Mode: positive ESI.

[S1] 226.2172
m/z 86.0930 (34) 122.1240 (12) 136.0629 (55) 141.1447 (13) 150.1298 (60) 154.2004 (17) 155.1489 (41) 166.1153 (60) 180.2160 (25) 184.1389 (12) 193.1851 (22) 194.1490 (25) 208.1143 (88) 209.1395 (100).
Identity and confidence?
Tentative composition C14H28NO+. Another ion of the same compound would help confirm this. Much of the strong signal is not assigned to this ion. tR 11.9 min.

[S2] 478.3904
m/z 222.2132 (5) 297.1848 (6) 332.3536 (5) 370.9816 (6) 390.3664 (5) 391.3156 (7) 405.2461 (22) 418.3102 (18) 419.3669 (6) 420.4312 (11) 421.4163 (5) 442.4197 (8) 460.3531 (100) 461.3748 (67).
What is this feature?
Tentative composition C29H52NO4+. tR 12.1 min.

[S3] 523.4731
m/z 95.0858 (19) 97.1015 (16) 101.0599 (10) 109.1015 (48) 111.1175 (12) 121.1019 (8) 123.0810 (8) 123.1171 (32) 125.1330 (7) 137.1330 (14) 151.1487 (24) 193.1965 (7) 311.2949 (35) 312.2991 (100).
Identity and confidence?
By mass alone: 151.1487 C11H19+, 123.1171 C9H15+, 109.1015 C8H13+. tR 11.9 min.

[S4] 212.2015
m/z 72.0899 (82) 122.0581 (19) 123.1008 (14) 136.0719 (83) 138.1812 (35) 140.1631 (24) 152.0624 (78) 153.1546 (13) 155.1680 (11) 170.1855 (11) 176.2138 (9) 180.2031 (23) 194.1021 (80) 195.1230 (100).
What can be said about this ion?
Tentative composition C13H26NO+. Much of the strong signal is not assigned to this ion. tR 12.4 min.

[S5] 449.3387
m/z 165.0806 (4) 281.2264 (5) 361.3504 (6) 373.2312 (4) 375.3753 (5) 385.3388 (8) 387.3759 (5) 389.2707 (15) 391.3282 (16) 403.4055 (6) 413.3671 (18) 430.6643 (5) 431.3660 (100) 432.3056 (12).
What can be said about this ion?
Tentative composition C26H45N2O4+. A better scan would help confirm this. Much of the strong signal is not assigned to this ion. tR 12.1 min.

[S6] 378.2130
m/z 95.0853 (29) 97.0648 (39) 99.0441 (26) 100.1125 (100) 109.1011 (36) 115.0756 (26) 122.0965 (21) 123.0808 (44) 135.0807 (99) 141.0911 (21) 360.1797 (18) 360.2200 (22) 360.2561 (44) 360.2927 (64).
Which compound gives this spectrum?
By mass alone: 109.1011 C8H13+, 100.1125 C6H14N+, 95.0853 C7H11+. tR 12.3 min.

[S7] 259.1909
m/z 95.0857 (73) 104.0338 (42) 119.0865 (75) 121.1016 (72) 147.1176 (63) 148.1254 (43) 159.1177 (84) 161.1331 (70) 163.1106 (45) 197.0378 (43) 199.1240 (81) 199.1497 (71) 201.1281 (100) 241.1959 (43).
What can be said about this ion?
Tentative composition C14H27O4+. A better scan would help confirm this. tR 12.3 min.

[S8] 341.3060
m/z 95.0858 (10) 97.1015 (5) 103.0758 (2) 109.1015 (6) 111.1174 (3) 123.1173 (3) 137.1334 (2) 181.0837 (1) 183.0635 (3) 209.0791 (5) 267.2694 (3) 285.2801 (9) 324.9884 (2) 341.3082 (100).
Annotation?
Tentatively the lipid MG 18:0 (C21H42O4, [M+H-H2O]+). tR 12.2 min.

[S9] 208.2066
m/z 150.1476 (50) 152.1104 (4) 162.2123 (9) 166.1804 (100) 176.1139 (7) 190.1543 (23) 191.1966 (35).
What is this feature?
Tentative composition C14H26N+. Much of the strong signal is not assigned to this ion. tR 11.8 min.

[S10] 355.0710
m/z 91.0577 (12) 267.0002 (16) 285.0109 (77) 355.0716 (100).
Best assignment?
Reads as siloxane background ion. tR 12.2 min.

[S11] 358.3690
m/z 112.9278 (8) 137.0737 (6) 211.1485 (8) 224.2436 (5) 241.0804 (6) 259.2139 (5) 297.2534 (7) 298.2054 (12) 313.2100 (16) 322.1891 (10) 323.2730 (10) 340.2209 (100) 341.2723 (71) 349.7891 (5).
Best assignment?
Tentative composition C22H48NO2+. tR 12.4 min.

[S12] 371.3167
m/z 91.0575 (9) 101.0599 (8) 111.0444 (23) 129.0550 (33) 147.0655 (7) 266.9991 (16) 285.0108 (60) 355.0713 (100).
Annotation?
Tentative composition C22H43O4+. A better scan would help confirm this. Much of the strong signal is not assigned to this ion. tR 12.2 min.

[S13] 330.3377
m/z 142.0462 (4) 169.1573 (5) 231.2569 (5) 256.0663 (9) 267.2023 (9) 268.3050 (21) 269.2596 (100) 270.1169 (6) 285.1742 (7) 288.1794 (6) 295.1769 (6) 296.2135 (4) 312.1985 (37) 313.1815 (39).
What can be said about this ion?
Tentative composition C20H44NO2+. Much of the strong signal is not assigned to this ion. tR 11.8 min.

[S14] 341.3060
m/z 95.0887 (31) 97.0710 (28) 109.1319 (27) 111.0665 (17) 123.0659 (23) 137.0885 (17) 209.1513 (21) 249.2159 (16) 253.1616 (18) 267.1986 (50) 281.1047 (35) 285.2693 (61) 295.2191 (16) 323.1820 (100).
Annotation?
Ion formula C21H41O3+; adduct and structure open. A better scan would help confirm this. Much of the strong signal is not assigned to this ion. tR 12.2 min.

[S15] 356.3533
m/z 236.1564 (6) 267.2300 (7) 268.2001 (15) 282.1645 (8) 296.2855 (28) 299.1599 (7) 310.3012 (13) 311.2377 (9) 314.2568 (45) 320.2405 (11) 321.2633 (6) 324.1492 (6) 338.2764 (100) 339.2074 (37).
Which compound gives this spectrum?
Tentative composition C22H46NO2+. Much of the strong signal is not assigned to this ion. tR 12.4 min.

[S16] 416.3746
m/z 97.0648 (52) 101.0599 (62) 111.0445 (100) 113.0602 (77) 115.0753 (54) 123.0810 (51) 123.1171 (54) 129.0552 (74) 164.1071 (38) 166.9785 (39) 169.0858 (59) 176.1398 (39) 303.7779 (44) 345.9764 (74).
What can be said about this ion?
Tentative composition C24H50NO4+. A better scan would help confirm this. tR 12.3 min.

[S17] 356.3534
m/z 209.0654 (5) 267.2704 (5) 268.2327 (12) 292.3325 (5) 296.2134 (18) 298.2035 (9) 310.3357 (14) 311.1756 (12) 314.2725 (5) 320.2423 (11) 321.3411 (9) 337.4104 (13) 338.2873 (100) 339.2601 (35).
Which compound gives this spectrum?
Tentative composition C22H46NO2+. Much of the strong signal is not assigned to this ion. tR 11.8 min.

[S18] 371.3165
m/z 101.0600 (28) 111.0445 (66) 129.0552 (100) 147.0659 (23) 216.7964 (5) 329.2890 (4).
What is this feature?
[M+H]+ of C22H42O4, probably Di(2-ethylhexyl) adipate, CCCCC(CC)COC(=O)CCCCC(=O)OCC(CC)CCCC. tR 12.3 min.
Structure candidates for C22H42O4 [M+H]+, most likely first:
Di(2-ethylhexyl) adipate, CCCCC(CC)COC(=O)CCCCC(=O)OCC(CC)CCCC (0.75)
Dioctyl adipate, CCCCCCCCOC(=O)CCCCC(=O)OCCCCCCCC (0.07)
none of these (0.18)

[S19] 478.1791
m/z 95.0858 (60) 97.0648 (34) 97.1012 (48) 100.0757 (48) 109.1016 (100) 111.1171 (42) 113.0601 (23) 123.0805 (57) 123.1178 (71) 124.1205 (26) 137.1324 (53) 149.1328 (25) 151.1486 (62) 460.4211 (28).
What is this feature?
Candidate ion formulas, none certain: C16H32NO15+ (85% of fragment height). By mass alone: 151.1486 C11H19+, 123.1178 C9H15+, 109.1016 C8H13+. tR 12.3 min.

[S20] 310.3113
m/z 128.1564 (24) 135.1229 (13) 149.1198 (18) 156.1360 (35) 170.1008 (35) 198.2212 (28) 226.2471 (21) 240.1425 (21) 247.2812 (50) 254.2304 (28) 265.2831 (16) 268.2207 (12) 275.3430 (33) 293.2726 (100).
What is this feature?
Tentative composition C20H40NO+. Much of the strong signal is not assigned to this ion. tR 11.9 min.

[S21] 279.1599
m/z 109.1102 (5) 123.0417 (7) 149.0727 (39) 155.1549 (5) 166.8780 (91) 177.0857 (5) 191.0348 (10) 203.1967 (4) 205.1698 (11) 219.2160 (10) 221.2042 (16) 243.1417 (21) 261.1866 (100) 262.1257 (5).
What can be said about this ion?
Ion formula C16H23O4+; adduct and structure open. A better scan would help confirm this. Much of the strong signal is not assigned to this ion. tR 12.1 min.

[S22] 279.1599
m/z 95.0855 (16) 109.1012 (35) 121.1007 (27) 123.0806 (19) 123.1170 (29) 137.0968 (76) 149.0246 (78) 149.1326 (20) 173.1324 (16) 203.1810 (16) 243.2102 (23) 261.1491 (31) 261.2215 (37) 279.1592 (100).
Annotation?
Ion C16H23O4+, likely [M+H]+ of C16H22O4; structure open. tR 12.1 min.

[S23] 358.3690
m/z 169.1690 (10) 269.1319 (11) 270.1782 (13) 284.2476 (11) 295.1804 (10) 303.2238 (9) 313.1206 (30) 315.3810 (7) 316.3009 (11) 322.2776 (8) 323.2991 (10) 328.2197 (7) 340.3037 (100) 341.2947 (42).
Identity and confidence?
Tentative composition C22H48NO2+. tR 12.3 min.

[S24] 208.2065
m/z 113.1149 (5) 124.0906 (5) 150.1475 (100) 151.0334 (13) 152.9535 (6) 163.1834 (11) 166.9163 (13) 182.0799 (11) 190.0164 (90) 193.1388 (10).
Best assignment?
Tentative composition C14H26N+. Much of the strong signal is not assigned to this ion. tR 12.4 min.

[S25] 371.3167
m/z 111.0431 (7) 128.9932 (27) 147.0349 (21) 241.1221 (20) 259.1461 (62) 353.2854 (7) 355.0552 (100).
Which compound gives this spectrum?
Ion formula C22H43O4+; adduct and structure open. A better scan would help confirm this. Much of the strong signal is not assigned to this ion. tR 12.2 min.

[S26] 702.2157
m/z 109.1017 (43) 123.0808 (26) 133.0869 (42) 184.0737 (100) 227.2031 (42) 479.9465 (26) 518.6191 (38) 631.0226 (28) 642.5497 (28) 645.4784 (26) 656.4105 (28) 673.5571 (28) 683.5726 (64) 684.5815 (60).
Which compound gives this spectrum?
By mass alone: 133.0869 C6H13O3+, 109.1017 C8H13+. tR 12.2 min.

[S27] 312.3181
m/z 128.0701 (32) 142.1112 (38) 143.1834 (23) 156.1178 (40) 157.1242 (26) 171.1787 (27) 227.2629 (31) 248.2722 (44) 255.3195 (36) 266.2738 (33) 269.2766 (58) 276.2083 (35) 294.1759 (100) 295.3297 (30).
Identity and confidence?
Tentative composition C20H40NO+. The selected precursor is its M+2 isotope peak. tR 11.9 min.

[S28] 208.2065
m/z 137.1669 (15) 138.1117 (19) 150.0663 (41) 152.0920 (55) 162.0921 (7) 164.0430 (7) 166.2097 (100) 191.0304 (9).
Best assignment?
Tentative composition C14H26N+. Much of the strong signal is not assigned to this ion. tR 12.2 min.

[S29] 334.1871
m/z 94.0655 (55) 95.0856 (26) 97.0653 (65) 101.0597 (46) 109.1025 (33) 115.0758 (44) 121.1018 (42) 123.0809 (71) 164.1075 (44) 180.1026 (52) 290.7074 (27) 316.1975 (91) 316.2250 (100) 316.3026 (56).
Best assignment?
By mass alone: 123.0809 C8H11O+, 97.0653 C6H9O+, 94.0655 C6H8N+. tR 11.8 min.

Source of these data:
Sample origin: Homo sapiens
Acquired on: LTQ Orbitrap Velos
Strain: HEK293T-ACE2
Treatment: mock infection
Material: cells
Time: 24 h
Study: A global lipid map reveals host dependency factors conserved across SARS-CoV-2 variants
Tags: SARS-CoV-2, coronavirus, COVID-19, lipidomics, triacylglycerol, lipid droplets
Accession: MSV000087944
